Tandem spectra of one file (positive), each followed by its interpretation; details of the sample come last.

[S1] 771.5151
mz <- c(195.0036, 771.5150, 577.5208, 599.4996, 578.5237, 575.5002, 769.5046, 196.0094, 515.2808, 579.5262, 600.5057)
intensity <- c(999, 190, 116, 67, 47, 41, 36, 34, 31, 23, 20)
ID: C40H77NaO10P+; most likely C40H77O10P as [M+Na]+. No structure assigned. Class: Glycerophospholipids. (p = 0.88). It comes off at 7.9 min.
Peaks: 195.0036 C3H9NaO6P+; 771.5150 precursor

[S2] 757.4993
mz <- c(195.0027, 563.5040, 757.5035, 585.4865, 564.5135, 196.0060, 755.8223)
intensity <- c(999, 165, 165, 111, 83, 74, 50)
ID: Composition C39H75NaO10P+; not identified further. It comes off at 8.1 min.

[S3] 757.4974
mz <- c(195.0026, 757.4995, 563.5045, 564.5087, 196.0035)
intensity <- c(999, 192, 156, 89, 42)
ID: Composition C39H75NaO10P+; not identified further. This scan alone may not settle the call. It comes off at 8.1 min.

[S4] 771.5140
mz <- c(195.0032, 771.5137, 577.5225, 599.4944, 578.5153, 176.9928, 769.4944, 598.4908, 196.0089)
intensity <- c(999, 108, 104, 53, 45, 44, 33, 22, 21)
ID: C40H77NaO10P+; most likely C40H77O10P as [M+Na]+. No structure assigned. Class: Glycerophospholipids. (p = 0.89). It comes off at 8.4 min.
Peaks: 176.9928 C3H7NaO5P+; 195.0032 C3H9NaO6P+; 577.5225 C37H69O4+; 771.5137 precursor

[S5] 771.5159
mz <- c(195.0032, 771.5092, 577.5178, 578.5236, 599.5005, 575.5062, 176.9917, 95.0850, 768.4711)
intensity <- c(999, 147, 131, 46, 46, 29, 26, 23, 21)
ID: C40H77NaO10P+; most likely C40H77O10P as [M+Na]+. No structure assigned. Class: Glycerophospholipids. (p = 0.89). It comes off at 8.4 min.
Peaks: 195.0032 C3H9NaO6P+; 577.5178 C35H70NaO4+

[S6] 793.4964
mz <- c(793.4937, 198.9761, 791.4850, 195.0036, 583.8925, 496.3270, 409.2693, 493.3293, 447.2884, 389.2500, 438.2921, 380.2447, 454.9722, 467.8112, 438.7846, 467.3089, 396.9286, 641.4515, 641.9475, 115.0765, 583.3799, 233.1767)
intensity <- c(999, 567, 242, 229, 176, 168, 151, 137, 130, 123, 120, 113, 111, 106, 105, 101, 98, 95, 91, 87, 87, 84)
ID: Fragments with one fitting formula: 115.0765 C6H11O2+. No formula scored well. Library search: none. It comes off at 8.6 min.

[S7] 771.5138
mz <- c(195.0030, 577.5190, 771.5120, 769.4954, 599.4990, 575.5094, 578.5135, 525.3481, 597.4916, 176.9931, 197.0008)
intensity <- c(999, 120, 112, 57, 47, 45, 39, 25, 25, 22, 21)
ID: C40H77NaO10P+; most likely C40H77O10P as [M+Na]+. No structure assigned. Class: Glycerophospholipids. (p = 0.88). It comes off at 9.0 min.
Peaks: 195.0030 C3H9NaO6P+; 577.5190 C35H70NaO4+; 771.5120 precursor

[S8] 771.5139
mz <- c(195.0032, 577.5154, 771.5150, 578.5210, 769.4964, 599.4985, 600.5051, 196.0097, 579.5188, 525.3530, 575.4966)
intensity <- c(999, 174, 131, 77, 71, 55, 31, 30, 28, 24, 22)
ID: C40H77NaO10P+; most likely C40H77O10P as [M+Na]+. No structure assigned. Class: Glycerophospholipids. (p = 0.89). It comes off at 9.0 min.
Peaks: 195.0032 C3H9NaO6P+; 771.5150 precursor

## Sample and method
Organism or sample type: Escherichia coli
MS platform: impact HD
Preparation in this study: Dried culture extracted with methanol-water (4:1); UltiMate 3000 UPLC, Kinetex C18 1.7 um 50x2.1 mm column, Bruker maXis Impact Q-TOF, ESI positive mode.
Sample metadata: strain: BL21; genotype: carries pCap05 vector with Akkermansia BGC; extract: methanol-water (4:1)
Study: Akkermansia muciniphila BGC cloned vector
Tags: Gut microbiome, Akkermansia muciniphila
